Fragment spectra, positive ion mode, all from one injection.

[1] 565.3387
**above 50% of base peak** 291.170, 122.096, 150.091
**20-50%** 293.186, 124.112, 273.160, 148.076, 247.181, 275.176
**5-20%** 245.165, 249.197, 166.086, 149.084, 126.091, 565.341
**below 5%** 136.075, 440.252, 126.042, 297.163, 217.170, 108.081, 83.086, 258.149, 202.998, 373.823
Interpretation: Best ion formula, uncertain: C32H45N4O5+. Retention time: 309 s.
Annotated peaks: m/z 565.341 C32H45N4O5+ precursor; m/z 297.163 C23H21+; m/z 293.186 C16H25N2O3+; m/z 291.170 C16H23N2O3+; m/z 275.176 C16H23N2O2+; m/z 273.160 C16H21N2O2+; m/z 249.197 C15H25N2O+; m/z 247.181 C15H23N2O+; m/z 245.165 C15H21N2O+; m/z 166.086 C9H12NO2+; m/z 150.091 C9H12NO+; m/z 148.076 C9H10NO+; m/z 136.075 C8H10NO+; m/z 126.091 C7H12NO+; m/z 124.112 C8H14N+; m/z 122.096 C8H12N+

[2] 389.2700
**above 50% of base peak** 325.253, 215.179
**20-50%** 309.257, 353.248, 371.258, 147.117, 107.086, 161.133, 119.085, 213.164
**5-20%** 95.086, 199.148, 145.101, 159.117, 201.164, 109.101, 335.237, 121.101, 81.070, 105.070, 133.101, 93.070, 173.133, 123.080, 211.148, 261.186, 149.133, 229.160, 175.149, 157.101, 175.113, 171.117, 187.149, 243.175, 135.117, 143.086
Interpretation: [M+H]+ of C24H36O4; a weak lead is 3,12-Diketocholanic acid, CC(CCC(=O)O)C1CCC2C3CCC4CC(=O)CCC4(C)C3CC(=O)C12C or something close to it. Class: Steroids and steroid derivatives. Retention time: 325 s.
Annotated peaks: m/z 371.258 C24H35O3+ loss of H2O; m/z 353.248 C24H33O2+ loss of 2 H2O; m/z 335.237 C24H31O+ loss of 3 H2O; m/z 325.253 C23H33O+ loss of CH2O2 + H2O; m/z 309.257 C23H33+ loss of CH4O4; m/z 261.186 C17H25O2+; m/z 243.175 C17H23O+; m/z 229.160 C16H21O+; m/z 215.179 C16H23+; m/z 213.164 C16H21+; m/z 211.148 C16H19+; m/z 201.164 C15H21+; m/z 199.148 C15H19+; m/z 187.149 C14H19+; m/z 175.149 C13H19+; m/z 175.113 C12H15O+; m/z 173.133 C13H17+; m/z 171.117 C13H15+; m/z 161.133 C12H17+; m/z 159.117 C12H15+; m/z 157.101 C12H13+; m/z 149.133 C11H17+; m/z 143.086 C11H11+; m/z 123.080 C8H11O+; m/z 119.085 C9H11+; m/z 109.101 C8H13+; m/z 107.086 C8H11+; m/z 105.070 C8H9+; m/z 95.086 C7H11+; m/z 93.070 C7H9+; m/z 81.070 C6H9+
Structure candidates for C24H36O4 [M+H]+, most likely first: 3,12-Diketocholanic acid, CC(CCC(=O)O)C1CCC2C3CCC4CC(=O)CCC4(C)C3CC(=O)C12C 40%; 7,12-Dioxo-5beta-cholan-24-oic acid, CC(CCC(=O)O)C1CCC2C3C(=O)CC4CCCCC4(C)C3CC(=O)C12C 4%; none of these 56%

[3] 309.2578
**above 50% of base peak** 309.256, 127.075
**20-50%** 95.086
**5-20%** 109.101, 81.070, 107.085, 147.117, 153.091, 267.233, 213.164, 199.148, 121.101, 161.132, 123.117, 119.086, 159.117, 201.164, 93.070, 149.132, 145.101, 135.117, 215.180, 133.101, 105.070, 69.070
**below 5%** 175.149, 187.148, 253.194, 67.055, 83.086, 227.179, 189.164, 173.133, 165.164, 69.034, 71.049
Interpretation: The ion is C23H33+. Another ion of the same compound would help confirm this. Retention time: 311 s.
Annotated peaks: m/z 309.256 C23H33+ precursor; m/z 227.179 C17H23+ loss of C6H10; m/z 215.180 C16H23+ loss of C7H10; m/z 213.164 C16H21+ loss of C7H12; m/z 201.164 C15H21+; m/z 199.148 C15H19+; m/z 189.164 C14H21+; m/z 187.148 C14H19+; m/z 175.149 C13H19+; m/z 173.133 C13H17+; m/z 165.164 C12H21+; m/z 161.132 C12H17+; m/z 159.117 C12H15+; m/z 149.132 C11H17+; m/z 123.117 C9H15+; m/z 119.086 C9H11+; m/z 109.101 C8H13+; m/z 107.085 C8H11+; m/z 105.070 C8H9+; m/z 95.086 C7H11+; m/z 93.070 C7H9+; m/z 83.086 C6H11+; m/z 81.070 C6H9+; m/z 69.070 C5H9+; m/z 67.055 C5H7+

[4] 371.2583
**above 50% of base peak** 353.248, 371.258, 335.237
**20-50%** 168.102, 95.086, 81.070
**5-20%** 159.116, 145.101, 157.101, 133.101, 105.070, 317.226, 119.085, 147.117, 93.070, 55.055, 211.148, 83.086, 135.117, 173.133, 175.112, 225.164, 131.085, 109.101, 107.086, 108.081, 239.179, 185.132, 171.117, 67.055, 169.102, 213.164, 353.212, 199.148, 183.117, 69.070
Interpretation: Ion C24H35O3+, likely [M+H-2H2O]+ of C24H38O5; structure open. Class: Steroids and steroid derivatives. Retention time: 313 s.
Annotated peaks: m/z 371.258 C24H35O3+ precursor; m/z 353.248 C24H33O2+ loss of H2O; m/z 335.237 C24H31O+ loss of 2 H2O; m/z 317.226 C24H29+ loss of 3 H2O; m/z 239.179 C18H23+; m/z 225.164 C17H21+; m/z 213.164 C16H21+; m/z 211.148 C16H19+; m/z 199.148 C15H19+; m/z 185.132 C14H17+; m/z 183.117 C14H15+; m/z 175.112 C12H15O+; m/z 173.133 C13H17+; m/z 171.117 C13H15+; m/z 169.102 C13H13+; m/z 159.116 C12H15+; m/z 157.101 C12H13+; m/z 131.085 C10H11+; m/z 119.085 C9H11+; m/z 109.101 C8H13+; m/z 107.086 C8H11+; m/z 105.070 C8H9+; m/z 95.086 C7H11+; m/z 93.070 C7H9+; m/z 83.086 C6H11+; m/z 81.070 C6H9+; m/z 69.070 C5H9+; m/z 67.055 C5H7+; m/z 55.055 C4H7+
Structure candidates for C24H38O5 [M+H-2H2O]+, most likely first: CC(CCC(=O)O)C1CCC2C3C(=CC(O)C12C)C1(C)CCC(O)CC1CC3O 12%; CC(CCC(=O)O)C1CCC2C3C(=O)C(O)C4CC(O)CCC4(C)C3CCC12C 10%; CC(CCC(=O)O)C1CCC2C3C(O)C=C4CC(O)CCC4(C)C3C(O)CC12C 3%; none of these 75%

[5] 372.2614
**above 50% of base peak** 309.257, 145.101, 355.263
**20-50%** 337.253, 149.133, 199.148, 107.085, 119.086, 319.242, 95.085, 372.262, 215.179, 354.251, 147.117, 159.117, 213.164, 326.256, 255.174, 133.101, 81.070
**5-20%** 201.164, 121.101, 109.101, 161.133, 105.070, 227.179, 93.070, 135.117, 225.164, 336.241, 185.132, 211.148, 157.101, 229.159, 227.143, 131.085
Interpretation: Best ion formula, uncertain: C24H35O3+. The selected precursor is its M+1 isotope peak. Retention time: 326 s.

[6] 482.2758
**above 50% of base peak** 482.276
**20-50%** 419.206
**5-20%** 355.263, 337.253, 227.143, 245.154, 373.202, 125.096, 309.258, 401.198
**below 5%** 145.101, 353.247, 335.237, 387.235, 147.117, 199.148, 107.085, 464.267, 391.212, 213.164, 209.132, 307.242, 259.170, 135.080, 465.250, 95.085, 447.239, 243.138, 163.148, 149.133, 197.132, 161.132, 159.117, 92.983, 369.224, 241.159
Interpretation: Precursor loses C3H9NO2 to 391.212. Candidate ion formulas, none certain: C25H40NO8+, score 0.71; C26H44NO3S2+, score 0.21. Assuming C25H40NO8+: assigned ions: 465.250 C25H37O8+, 447.239 C25H35O7+, 419.206 C23H31O7+, 391.212 C22H31O6+, 373.202 C22H29O5+, 355.263 C24H35O2+, 353.247 C24H33O2+, 337.253 C24H33O+, 335.237 C24H31O+, 309.258 C23H33+, 307.242 C23H31+, 259.170 C17H23O2+, 245.154 C16H21O2+, 243.138 C16H19O2+, 241.159 C17H21O+, 227.143 C16H19O+, 213.164 C16H21+, 209.132 C16H17+, 199.148 C15H19+, 197.132 C15H17+, 163.148 C12H19+, 161.132 C12H17+, 159.117 C12H15+, 149.133 C11H17+, 135.080 C9H11O+, 125.096 C8H13O+, 107.085 C8H11+, 95.085 C7H11+, 92.983 CHO5+. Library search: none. Retention time: 307 s.

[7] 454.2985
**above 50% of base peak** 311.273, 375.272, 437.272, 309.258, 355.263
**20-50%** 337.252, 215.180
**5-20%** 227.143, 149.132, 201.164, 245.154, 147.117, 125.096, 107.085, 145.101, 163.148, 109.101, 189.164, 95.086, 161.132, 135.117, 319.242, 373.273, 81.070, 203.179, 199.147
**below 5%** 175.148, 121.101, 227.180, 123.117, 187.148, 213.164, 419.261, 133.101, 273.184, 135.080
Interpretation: Precursor loses NH3 to 437.272. Candidate ion formulas, none certain: C25H44NO4S+, score 0.86. Assuming C25H44NO4S+: peaks explained: 437.272 C25H41O4S+, 419.261 C25H39O3S+, 375.272 C24H39OS+, 373.273 C24H37O3+, 355.263 C24H35O2+, 337.252 C24H33O+, 319.242 C24H31+, 311.273 C23H35+, 309.258 C23H33+, 245.154 C16H21O2+, 227.180 C17H23+, 227.143 C16H19O+, 215.180 C16H23+, 213.164 C16H21+, 203.179 C15H23+, 201.164 C15H21+, 189.164 C14H21+, 187.148 C14H19+, 175.148 C13H19+, 163.148 C12H19+, 161.132 C12H17+, 149.132 C11H17+, 125.096 C8H13O+, 123.117 C9H15+, 109.101 C8H13+, 107.085 C8H11+, 95.086 C7H11+, 81.070 C6H9+. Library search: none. Retention time: 306 s.

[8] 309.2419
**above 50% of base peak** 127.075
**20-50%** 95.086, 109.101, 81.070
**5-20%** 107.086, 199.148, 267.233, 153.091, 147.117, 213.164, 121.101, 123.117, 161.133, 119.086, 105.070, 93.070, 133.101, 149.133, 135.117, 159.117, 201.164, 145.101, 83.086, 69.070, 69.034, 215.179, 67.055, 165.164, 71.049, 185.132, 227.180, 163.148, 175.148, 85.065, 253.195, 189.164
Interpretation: Best ion formula, uncertain: C19H33O3+. Retention time: 311 s.
Annotated peaks: m/z 267.233 C17H31O2+ loss of C2H2O; m/z 227.180 C17H23+ loss of C2H10O3; m/z 215.179 C16H23+ loss of C3H10O3; m/z 213.164 C16H21+ loss of C3H12O3; m/z 189.164 C14H21+; m/z 175.148 C13H19+; m/z 165.164 C12H21+; m/z 163.148 C12H19+; m/z 161.133 C12H17+; m/z 159.117 C12H15+; m/z 153.091 C9H13O2+; m/z 149.133 C11H17+; m/z 127.075 C7H11O2+; m/z 123.117 C9H15+; m/z 119.086 C9H11+; m/z 109.101 C8H13+; m/z 107.086 C8H11+; m/z 105.070 C8H9+; m/z 95.086 C7H11+; m/z 93.070 C7H9+; m/z 85.065 C5H9O+; m/z 83.086 C6H11+; m/z 81.070 C6H9+; m/z 71.049 C4H7O+; m/z 69.070 C5H9+; m/z 69.034 C4H5O+; m/z 67.055 C5H7+

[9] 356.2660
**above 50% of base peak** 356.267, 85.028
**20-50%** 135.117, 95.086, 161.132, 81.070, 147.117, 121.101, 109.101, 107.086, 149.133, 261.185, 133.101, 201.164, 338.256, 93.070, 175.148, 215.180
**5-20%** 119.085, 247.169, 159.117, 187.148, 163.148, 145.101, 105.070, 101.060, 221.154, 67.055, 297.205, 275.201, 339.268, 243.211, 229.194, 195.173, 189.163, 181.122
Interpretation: Best ion formula, uncertain: C24H35O2+. The selected precursor is its M+1 isotope peak. Retention time: 322 s.

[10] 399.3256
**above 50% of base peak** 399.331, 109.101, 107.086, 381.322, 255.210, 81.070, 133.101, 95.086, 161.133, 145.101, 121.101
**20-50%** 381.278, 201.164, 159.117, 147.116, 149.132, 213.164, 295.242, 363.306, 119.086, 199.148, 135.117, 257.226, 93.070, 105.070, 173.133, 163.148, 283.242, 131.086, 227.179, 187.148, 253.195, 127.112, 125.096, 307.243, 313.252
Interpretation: Small ions: 173.133 C13H17+, 161.133 C12H17+, 159.117 C12H15+, 149.132 C11H17+, 131.086 C10H11+, 127.112 C8H15O+, 125.096 C8H13O+, 119.086 C9H11+, 109.101 C8H13+, 107.086 C8H11+, 105.070 C8H9+, 95.086 C7H11+, 93.070 C7H9+, 81.070 C6H9+. No formula scored well. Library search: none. Retention time: 305 s.

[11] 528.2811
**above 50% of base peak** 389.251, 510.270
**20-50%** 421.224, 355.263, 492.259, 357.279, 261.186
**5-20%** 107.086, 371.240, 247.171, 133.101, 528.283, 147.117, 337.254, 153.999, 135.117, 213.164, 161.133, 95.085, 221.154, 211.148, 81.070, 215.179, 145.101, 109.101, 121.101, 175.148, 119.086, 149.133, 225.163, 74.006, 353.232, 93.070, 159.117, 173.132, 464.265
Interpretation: Precursor loses H2O to 510.270, 2 H2O to 492.259. Small ions: 173.132 C13H17+, 161.133 C12H17+, 159.117 C12H15+, 149.133 C11H17+, 119.086 C9H11+, 109.101 C8H13+, 107.086 C8H11+, 95.085 C7H11+, 93.070 C7H9+, 81.070 C6H9+. No formula scored well. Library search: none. Retention time: 313 s.

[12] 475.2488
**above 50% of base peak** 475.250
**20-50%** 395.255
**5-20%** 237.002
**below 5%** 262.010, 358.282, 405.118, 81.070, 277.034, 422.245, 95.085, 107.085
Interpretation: Best ion formula, uncertain: C25H40NaO5S+. Another ion of the same compound would help confirm this. Retention time: 324 s.
Annotated peaks: m/z 475.250 C25H40NaO5S+ precursor; m/z 395.255 C24H36NaO3+ loss of CH4O2S

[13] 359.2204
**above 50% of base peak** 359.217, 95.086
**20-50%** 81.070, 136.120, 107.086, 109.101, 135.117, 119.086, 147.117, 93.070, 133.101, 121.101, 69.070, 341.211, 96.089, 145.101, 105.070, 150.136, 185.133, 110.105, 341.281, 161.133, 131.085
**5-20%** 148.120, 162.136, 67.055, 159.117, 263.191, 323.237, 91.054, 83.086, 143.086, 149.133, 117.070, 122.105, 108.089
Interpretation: Ion C20H32NaO4+, likely [M+Na]+ of C20H32O4; structure open. Retention time: 316 s.
Annotated peaks: m/z 359.217 C20H32NaO4+ precursor; m/z 185.133 C14H17+; m/z 161.133 C12H17+; m/z 159.117 C12H15+; m/z 149.133 C11H17+; m/z 143.086 C11H11+; m/z 131.085 C10H11+; m/z 119.086 C9H11+; m/z 117.070 C9H9+; m/z 109.101 C8H13+; m/z 107.086 C8H11+; m/z 105.070 C8H9+; m/z 95.086 C7H11+; m/z 93.070 C7H9+; m/z 91.054 C7H7+; m/z 83.086 C6H11+; m/z 81.070 C6H9+; m/z 69.070 C5H9+; m/z 67.055 C5H7+

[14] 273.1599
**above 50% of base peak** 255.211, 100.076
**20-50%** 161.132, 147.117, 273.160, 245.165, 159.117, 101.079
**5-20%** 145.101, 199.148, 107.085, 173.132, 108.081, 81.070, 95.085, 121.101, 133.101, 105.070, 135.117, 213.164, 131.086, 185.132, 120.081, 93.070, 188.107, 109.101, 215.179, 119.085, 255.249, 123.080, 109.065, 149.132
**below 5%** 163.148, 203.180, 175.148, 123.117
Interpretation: Ion C16H21N2O2+, likely [M+H]+ of C16H20N2O2; structure open. This scan alone may not settle the call. Retention time: 322 s.
Annotated peaks: m/z 273.160 C16H21N2O2+ precursor; m/z 245.165 C15H21N2O+ loss of CO; m/z 199.148 C15H19+ loss of CH2N2O2; m/z 188.107 C12H14NO+ loss of C4H7NO; m/z 185.132 C14H17+ loss of C2H4N2O2; m/z 175.148 C13H19+ loss of C3H2N2O2; m/z 173.132 C13H17+; m/z 163.148 C12H19+; m/z 161.132 C12H17+; m/z 159.117 C12H15+; m/z 149.132 C11H17+; m/z 131.086 C10H11+; m/z 123.117 C9H15+; m/z 123.080 C8H11O+; m/z 120.081 C8H10N+; m/z 119.085 C9H11+; m/z 109.101 C8H13+; m/z 109.065 C7H9O+; m/z 108.081 C7H10N+; m/z 107.085 C8H11+; m/z 105.070 C8H9+; m/z 100.076 C5H10NO+; m/z 95.085 C7H11+; m/z 93.070 C7H9+; m/z 81.070 C6H9+

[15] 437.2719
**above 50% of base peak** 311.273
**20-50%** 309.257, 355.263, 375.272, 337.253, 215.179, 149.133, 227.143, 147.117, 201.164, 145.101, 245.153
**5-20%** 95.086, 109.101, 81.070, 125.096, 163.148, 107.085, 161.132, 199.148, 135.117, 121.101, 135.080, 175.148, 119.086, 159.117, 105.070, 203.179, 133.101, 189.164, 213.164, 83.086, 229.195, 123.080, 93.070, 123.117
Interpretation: Candidate ion formulas, none certain: C25H41O4S+, score 0.55. Assuming C25H41O4S+: fragment formulas: 375.272 C24H39OS+, 355.263 C24H35O2+, 337.253 C24H33O+, 311.273 C23H35+, 309.257 C23H33+, 245.153 C16H21O2+, 229.195 C17H25+, 227.143 C16H19O+, 215.179 C16H23+, 213.164 C16H21+, 203.179 C15H23+, 201.164 C15H21+, 199.148 C15H19+, 189.164 C14H21+, 175.148 C13H19+, 163.148 C12H19+, 161.132 C12H17+, 159.117 C12H15+, 149.133 C11H17+, 135.080 C9H11O+, 125.096 C8H13O+, 123.117 C9H15+, 123.080 C8H11O+, 119.086 C9H11+, 109.101 C8H13+, 107.085 C8H11+, 105.070 C8H9+, 95.086 C7H11+, 93.070 C7H9+, 83.086 C6H11+, 81.070 C6H9+. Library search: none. Retention time: 303 s.

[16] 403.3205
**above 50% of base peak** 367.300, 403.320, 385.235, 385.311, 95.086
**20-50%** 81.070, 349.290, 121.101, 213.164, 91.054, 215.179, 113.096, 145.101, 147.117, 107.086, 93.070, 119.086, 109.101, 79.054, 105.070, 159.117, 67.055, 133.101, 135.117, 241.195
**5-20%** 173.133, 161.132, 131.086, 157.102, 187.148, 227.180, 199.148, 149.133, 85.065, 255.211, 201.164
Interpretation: [M+H-2H2O]+ of C26H46O5; probably CC(CCC(O)CCO)C1CCC2C3C(O)CC4CC(O)CCC4(C)C3CC(O)C12C or a near isomer. Class: Steroids and steroid derivatives. Retention time: 315 s.
Annotated peaks: m/z 403.320 C26H43O3+ precursor; m/z 385.311 C26H41O2+ loss of H2O; m/z 367.300 C26H39O+ loss of 2 H2O; m/z 349.290 C26H37+ loss of 3 H2O; m/z 255.211 C19H27+; m/z 241.195 C18H25+; m/z 227.180 C17H23+; m/z 215.179 C16H23+; m/z 213.164 C16H21+; m/z 201.164 C15H21+; m/z 199.148 C15H19+; m/z 187.148 C14H19+; m/z 173.133 C13H17+; m/z 161.132 C12H17+; m/z 159.117 C12H15+; m/z 157.102 C12H13+; m/z 149.133 C11H17+; m/z 131.086 C10H11+; m/z 119.086 C9H11+; m/z 113.096 C7H13O+; m/z 109.101 C8H13+; m/z 107.086 C8H11+; m/z 105.070 C8H9+; m/z 95.086 C7H11+; m/z 93.070 C7H9+; m/z 91.054 C7H7+; m/z 85.065 C5H9O+; m/z 81.070 C6H9+; m/z 79.054 C6H7+; m/z 67.055 C5H7+
Structure candidates for C26H46O5 [M+H-2H2O]+, most likely first: CC(O)C(O)CCC(C)C1CCC2C3C(O)CC4CC(O)CCC4(C)C3CC(O)C12C 19%; CC(CCC(O)CCO)C1CCC2C3C(O)CC4CC(O)CCC4(C)C3CC(O)C12C 13%; none of these 68%

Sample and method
Source given for the study: environmental samples
Instrument: Q Exactive
Method: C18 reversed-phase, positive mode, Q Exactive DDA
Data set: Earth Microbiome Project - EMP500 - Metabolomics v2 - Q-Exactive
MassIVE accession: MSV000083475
